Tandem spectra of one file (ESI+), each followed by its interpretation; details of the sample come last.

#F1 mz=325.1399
145.076 | 5 (C9H9N2+)
147.092 | 9 (C9H11N2+)
173.070 | 9
175.086 | 11 (C10H11N2O+)
191.082 | 100 (C10H11N2O2+ (*n1c(=O)c(=O)[nH]c2cc(C)c(C)cc21))
192.084 | 12
307.130 | 5 (C15H19N2O5+ loss of H2O)
Annotation?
[M+H]+ of C15H20N2O6, probably Quinoxalinedione + 2Methyl +, Cc1cc2[nH]c(=O)c(=O)n(CC(O)C(O)C(O)CO)c2cc1C. Class: Diazanaphthalenes. Confidence 0.78. Retention time: 194 s.
Chance of each structure for C15H20N2O6 [M+H]+: Quinoxalinedione + 2Methyl +, Cc1cc2[nH]c(=O)c(=O)n(CC(O)C(O)C(O)CO)c2cc1C, p=78%; Cc1cc2[nH]c(=O)c(=O)[nH]c2c(CC(O)C(O)C(O)CO)c1C, p=5%; not listed, p=17%

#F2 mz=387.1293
119.049 | 14 (C8H7O+)
147.045 | 26 (C9H7O2+)
175.040 | 69 (C10H7O3+)
176.044 | 10
207.065 | 100 (C11H11O4+)
208.068 | 10
Best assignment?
[M+H]+ of C17H22O10; probably Sinapoylhexoside, COc1cc(C=CC(=O)OC2OC(CO)C(O)C(O)C2O)cc(OC)c1O or a near isomer. Class: Cinnamic acids and derivatives. Confidence 0.78. Retention time: 206 s.
Chance of each structure for C17H22O10 [M+H]+: COc1cc(C=CC(=O)OCC2OC(O)C(O)C(O)C2O)cc(OC)c1O, p=11%; Sinapoylhexoside, COc1cc(C=CC(=O)OC2OC(CO)C(O)C(O)C2O)cc(OC)c1O, p=10%; not listed, p=79%

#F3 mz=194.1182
77.041 | 5
93.070 | 7 (C7H9+)
103.054 | 21 (C8H7+ loss of C3H9NO2)
104.061 | 5
107.047 | 9
120.081 | 100 (C8H10N+ loss of C3H6O2)
121.085 | 6
133.067 | 5
135.046 | 27
150.092 | 6 (C9H12NO+ loss of C2H4O)
192.103 | 12
What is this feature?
[M+H]+ of C11H15NO2; best candidate, uncertain: Ethyl L-phenylalanate, CCOC(=O)C(N)Cc1ccccc1. Confidence 0.62. Retention time: 193 s.
Chance of each structure for C11H15NO2 [M+H]+: Ethyl L-phenylalanate, CCOC(=O)C(N)Cc1ccccc1, p=62%; not listed, p=38%

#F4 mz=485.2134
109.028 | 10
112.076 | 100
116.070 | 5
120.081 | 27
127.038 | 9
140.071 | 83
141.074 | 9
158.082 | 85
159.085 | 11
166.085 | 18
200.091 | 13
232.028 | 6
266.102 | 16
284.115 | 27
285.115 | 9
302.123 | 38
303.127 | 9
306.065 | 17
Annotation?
Low-mass fragments fit 158.082 C7H12NO3+, 140.071 C7H10NO2+, 120.081 C8H10N+, 112.076 C6H10NO+. Possible markers: 120.081 (phenylalanine immonium). Retention time: 33 s.

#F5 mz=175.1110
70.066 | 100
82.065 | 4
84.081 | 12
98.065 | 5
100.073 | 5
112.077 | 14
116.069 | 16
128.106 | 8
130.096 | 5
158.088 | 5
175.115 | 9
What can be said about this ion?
No annotation. Retention time: 18 s.

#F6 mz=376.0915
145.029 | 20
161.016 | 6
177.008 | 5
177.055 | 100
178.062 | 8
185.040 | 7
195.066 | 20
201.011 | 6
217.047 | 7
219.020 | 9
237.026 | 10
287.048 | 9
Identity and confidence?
Candidate ion formulas, none certain: C11H24NO9P2+ (score 0.12, explains 93%). Retention time: 177 s.

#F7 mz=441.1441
108.045 | 29 (C6H6NO+)
121.054 | 12
122.059 | 11 (C7H8NO+)
124.087 | 44 (C6H10N3+ (*Nc1nc(C)cc(C)n1))
125.091 | 8
127.039 | 6 (C6H7O3+)
134.060 | 10 (C8H8NO+)
145.050 | 7 (C6H9O4+)
156.012 | 23 (C6H6NO2S+)
186.035 | 14
204.044 | 81
205.047 | 8
238.108 | 6 (C12H16NO4+)
254.102 | 52 (C12H16NO5+ (*c1ccc(NC2OC(CO)C(O)C(O)C2O)cc1))
255.110 | 7 (C10H15N4O4+)
318.066 | 19 (C12H16NO7S+ (*S(=O)(=O)c1ccc(NC2OC(CO)C(O)C(O)C2O)cc1))
321.101 | 10
441.144 | 100 (C18H25N4O7S+ (precursor))
Which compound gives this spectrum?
[M+H]+ of C18H24N4O7S, probably Cc1cc(C)nc(NS(=O)(=O)c2ccc(NC3OC(CO)C(O)C(O)C3O)cc2)n1. Confidence 0.75. Retention time: 64 s.
Chance of each structure for C18H24N4O7S [M+H]+: Cc1cc(C)nc(NS(=O)(=O)c2ccc(NC3OC(CO)C(O)C(O)C3O)cc2)n1, p=75%; not listed, p=25%

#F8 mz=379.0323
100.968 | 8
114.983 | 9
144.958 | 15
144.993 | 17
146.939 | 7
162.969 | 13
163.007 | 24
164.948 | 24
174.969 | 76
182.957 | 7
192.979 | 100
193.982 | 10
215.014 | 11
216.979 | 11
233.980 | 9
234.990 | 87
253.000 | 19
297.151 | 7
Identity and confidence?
Reads as inorganic or metal-containing ion. Confidence 0.80. Retention time: 40 s.

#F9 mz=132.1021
69.071 | 17 (C5H9+ loss of CH5NO2)
84.045 | 13 (C4H6NO+ loss of C2H8O)
86.097 | 100 (C5H12N+ loss of CH2O2)
87.100 | 5
What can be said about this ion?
[M+H]+ of C6H13NO2; a weak lead is Leucine, CC(C)CC(N)C(=O)O or something close to it. Confidence 0.62. Retention time: 22 s.
Chance of each structure for C6H13NO2 [M+H]+: Leucine, CC(C)CC(N)C(=O)O, p=62%; Isoleucine, CCC(C)C(N)C(=O)O, p=5%; not listed, p=33%

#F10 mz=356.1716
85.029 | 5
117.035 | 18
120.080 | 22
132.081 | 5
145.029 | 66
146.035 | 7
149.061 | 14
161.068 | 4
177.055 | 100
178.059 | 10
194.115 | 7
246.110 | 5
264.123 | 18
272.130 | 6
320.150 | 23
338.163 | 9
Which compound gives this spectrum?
Mass differences fit 2 H2O to 320.150. Low-mass fragments fit 132.081 C9H10N+. Retention time: 199 s.

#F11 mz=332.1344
104.053 | 8
106.065 | 4 (C7H8N+)
108.081 | 53 (C7H10N+)
124.076 | 10 (C7H10NO+)
133.032 | 13
134.060 | 8 (C8H8NO+)
136.075 | 13 (C8H10NO+)
139.003 | 4
150.058 | 27
152.071 | 100 (C8H10NO2+)
153.072 | 8
157.013 | 6 (C6H5O5+)
170.081 | 6 (C8H12NO3+)
203.054 | 4
314.123 | 27 (C14H20NO7+ loss of H2O)
315.127 | 4
332.136 | 16 (C14H22NO8+ (precursor))
Annotation?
[M+H]+ of C14H21NO8; a weak lead is Pyridoxine + O-Hex, Cc1ncc(COC2OC(CO)C(O)C(O)C2O)c(CO)c1O or something close to it. Class: Pyridines and derivatives. Confidence 0.65. Retention time: 20 s.
Chance of each structure for C14H21NO8 [M+H]+: Pyridoxine + O-Hex, Cc1ncc(COC2OC(CO)C(O)C(O)C2O)c(CO)c1O, p=23%; Cc1ncc(COCC2OC(O)C(O)C(O)C2O)c(CO)c1O, p=6%; Cc1ncc(COC2(CO)OC(CO)C(O)C2O)c(CO)c1O, p=4%; not listed, p=67%

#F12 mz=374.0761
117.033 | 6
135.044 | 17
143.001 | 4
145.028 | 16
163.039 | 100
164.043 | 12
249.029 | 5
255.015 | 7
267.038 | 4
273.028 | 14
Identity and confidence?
Candidate ion formulas, none certain: C13H17N3O8P+ (score 0.20, explains 88%). Retention time: 129 s.

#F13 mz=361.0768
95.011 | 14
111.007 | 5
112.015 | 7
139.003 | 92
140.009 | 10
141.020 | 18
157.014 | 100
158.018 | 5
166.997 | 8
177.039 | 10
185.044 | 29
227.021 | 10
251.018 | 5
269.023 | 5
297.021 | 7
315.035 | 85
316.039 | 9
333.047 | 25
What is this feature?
Mass differences fit C2H6O to 315.035, C6H8O6 to 185.044. Low-mass fragments fit 157.014 C6H5O5+. Retention time: 88 s.

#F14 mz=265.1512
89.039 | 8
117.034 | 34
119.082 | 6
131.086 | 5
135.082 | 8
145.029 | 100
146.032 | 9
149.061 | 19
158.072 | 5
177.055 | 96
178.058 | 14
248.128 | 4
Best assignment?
No annotation. Retention time: 121 s.

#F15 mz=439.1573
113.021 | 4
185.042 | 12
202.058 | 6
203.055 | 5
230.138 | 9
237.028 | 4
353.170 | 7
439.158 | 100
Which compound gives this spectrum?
Composition C19H28NaO10+; not identified further. This scan alone may not settle the call. Retention time: 178 s.

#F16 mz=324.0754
120.011 | 21 (C3H6NO2S+)
126.000 | 21 (C5H4NOS+)
129.995 | 29 (C4H4NO2S+)
132.012 | 72 (C4H6NO2S+)
144.012 | 100 (C5H6NO2S+)
153.995 | 21 (C6H4NO2S+)
158.027 | 45 (C6H8NO2S+)
160.006 | 38 (C5H6NO3S+)
172.007 | 38 (C6H6NO3S+)
176.001 | 37 (C5H6NO4S+)
186.022 | 39 (C7H8NO3S+)
188.002 | 75 (C6H6NO4S+)
189.010 | 22
200.001 | 23
204.033 | 61 (C7H10NO4S+)
214.018 | 30 (C8H8NO4S+)
232.028 | 74 (C8H10NO5S+ loss of C3H8O3)
306.065 | 34 (C11H16NO7S+ loss of H2O)
Identity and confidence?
Ion C11H18NO8S+, likely [M+H]+ of C11H17NO8S; structure open. Confidence 0.82. Retention time: 28 s.

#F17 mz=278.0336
86.989 | 13 (C3H3OS+)
102.056 | 69 (C4H8NO2+)
132.012 | 15 (C4H6NO2S+)
136.074 | 22
140.016 | 12
142.031 | 25
144.011 | 46 (C5H6NO2S+)
158.028 | 28 (C6H8NO2S+)
160.043 | 82 (C6H10NO2S+)
170.027 | 100 (C7H8NO2S+)
176.095 | 15
186.022 | 19 (C7H8NO3S+ loss of C2H4O4)
188.039 | 18
190.017 | 46 (C6H8NO4S+ loss of C3H4O3)
206.050 | 65
216.032 | 40 (C8H10NO4S+ loss of CH2O3)
232.027 | 70 (C8H10NO5S+ loss of CH2O2)
234.080 | 61
Which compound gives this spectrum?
Ion C9H12NO7S+, likely [M+H]+ of C9H11NO7S; structure open. Class: Carboxylic acids and derivatives. Confidence 0.82. Retention time: 43 s.

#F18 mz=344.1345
119.049 | 7 (C8H7O+)
147.045 | 100 (C9H7O2+)
148.047 | 9
163.040 | 40 (C9H7O3+)
164.042 | 7
165.055 | 22 (C9H9O3+)
167.070 | 6 (C9H11O3+)
What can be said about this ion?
[M+NH4]+ of C15H18O8; a weak lead is Coumaroyl Hexoside, O=C(C=Cc1ccc(O)cc1)OC1OC(CO)C(O)C(O)C1O or something close to it. Class: Cinnamic acids and derivatives. Confidence 0.56. Retention time: 120 s.
Chance of each structure for C15H18O8 [M+NH4]+: Coumaroyl Hexoside, O=C(C=Cc1ccc(O)cc1)OC1OC(CO)C(O)C(O)C1O, p=56%; O=C(C=Cc1ccccc1O)OC1OC(CO)C(O)C(O)C1O, p=5%; O=C(C=Cc1ccc(O)cc1)OCC1OC(O)C(O)C(O)C1O, p=4%; O=C(O)C=Cc1ccc(OC2OC(CO)C(O)C(O)C2O)cc1, p=4%; not listed, p=31%

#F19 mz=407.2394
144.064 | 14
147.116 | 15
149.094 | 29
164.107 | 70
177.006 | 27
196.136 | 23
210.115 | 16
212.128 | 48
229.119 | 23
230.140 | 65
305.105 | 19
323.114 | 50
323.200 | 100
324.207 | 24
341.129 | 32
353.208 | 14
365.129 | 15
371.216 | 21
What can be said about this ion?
Mass differences fit 3 H2O to 353.208. Low-mass fragments fit 147.116 C11H15+. Retention time: 192 s.

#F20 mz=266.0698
58.998 | 6
84.044 | 5 (C4H6NO+)
86.990 | 10 (C3H3OS+)
88.022 | 5 (C3H6NS+)
102.055 | 100 (C4H8NO2+)
105.001 | 10 (C3H5O2S+)
128.072 | 13
136.061 | 21 (C4H10NO4+)
160.043 | 95 (C6H10NO2S+)
161.045 | 5
162.076 | 37 (C6H12NO4+)
174.076 | 7 (C7H12NO4+ loss of C2H4O2S)
188.040 | 6
206.049 | 48 (C7H12NO4S+ loss of C2H4O2)
220.064 | 76 (C8H14NO4S+ loss of CH2O2)
221.069 | 8
222.064 | 6
266.070 | 6 (C9H16NO6S+ (precursor))
What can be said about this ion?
[M+H]+ of C9H15NO6S; best candidate, uncertain: O=C(O)CCCC(NC(CS)C(=O)O)C(=O)O. Class: Carboxylic acids and derivatives. Confidence 0.51. Retention time: 26 s.
Chance of each structure for C9H15NO6S [M+H]+: O=C(O)CCCC(NC(CS)C(=O)O)C(=O)O, p=51%; 2-[bis(2-carboxyethyl)amino]-3-sulfanylpropanoic acid, O=C(O)CCN(CCC(=O)O)C(CS)C(=O)O, p=16%; CC(=O)OC(C)C(NC(CS)C(=O)O)C(=O)O (in silico), p=3%; not listed, p=30%

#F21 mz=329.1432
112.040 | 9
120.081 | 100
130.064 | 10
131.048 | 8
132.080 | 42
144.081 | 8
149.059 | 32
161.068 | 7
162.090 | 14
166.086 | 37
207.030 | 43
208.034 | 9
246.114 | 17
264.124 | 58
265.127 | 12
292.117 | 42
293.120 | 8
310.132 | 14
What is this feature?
Low-mass fragments fit 144.081 C10H10N+, 132.080 C9H10N+, 120.081 C8H10N+, 112.040 C5H6NO2+. Possible markers: 120.081 (phenylalanine immonium). Retention time: 39 s.

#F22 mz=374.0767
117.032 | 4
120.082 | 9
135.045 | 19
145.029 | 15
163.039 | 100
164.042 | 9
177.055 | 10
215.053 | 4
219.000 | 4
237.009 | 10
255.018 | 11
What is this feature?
No confident match or formula. Retention time: 184 s.

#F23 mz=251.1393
117.034 | 9 (C8H5O+)
135.044 | 26 (C8H7O2+ (*C=Cc1ccc(O)c(O)c1))
145.029 | 18
163.039 | 100 (C9H7O3+ caffeoyl acylium)
164.042 | 8
Annotation?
[M+H]+ of C13H18N2O3, probably Caffeoyl putrescin, NCCCCNC(=O)C=Cc1ccc(O)c(O)c1. Confidence 0.88. Retention time: 44 s.
Chance of each structure for C13H18N2O3 [M+H]+: Caffeoyl putrescin, NCCCCNC(=O)C=Cc1ccc(O)c(O)c1, p=88%; not listed, p=12%

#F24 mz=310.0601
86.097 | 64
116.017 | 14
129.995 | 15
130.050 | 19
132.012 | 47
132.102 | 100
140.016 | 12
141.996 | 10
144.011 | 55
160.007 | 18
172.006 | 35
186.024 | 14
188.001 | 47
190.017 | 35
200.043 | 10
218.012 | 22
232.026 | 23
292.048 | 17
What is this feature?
Mass differences fit H2O to 292.048, C6H12O6 to 129.995. Low-mass fragments fit 130.050 C5H8NO3+, 86.097 C5H12N+. Possible markers: 86.097 (leucine or isoleucine immonium). Retention time: 25 s.

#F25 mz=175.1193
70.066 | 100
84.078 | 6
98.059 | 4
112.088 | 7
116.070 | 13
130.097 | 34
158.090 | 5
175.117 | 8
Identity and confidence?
[M+H]+ of C6H14N4O2, probably Arginine, NC(N)=NCCCC(N)C(=O)O. Retention time: 14 s.

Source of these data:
Source given for the study: food metagenome
Mass spectrometer: maXis
Study design: A diverse collection of food and beverage samples (fruit, vegetables, meat, fish, dairy, tea, coffee) was profiled by LC-MS for the Global FoodOmics project. The data support a Qemistree molecular-family analysis of food chemistry rather than a controlled comparison.
Preparation in this study: Food samples extracted and analysed by untargeted LC-MS/MS on a Bruker maXis qTOF; injection volume and dilution vary between runs.
Sample metadata: material: Pepper_sweet_red_raw
Data set: Qemistree Food data set with inputs
Tags: food, metabolome, Global FoodOmics
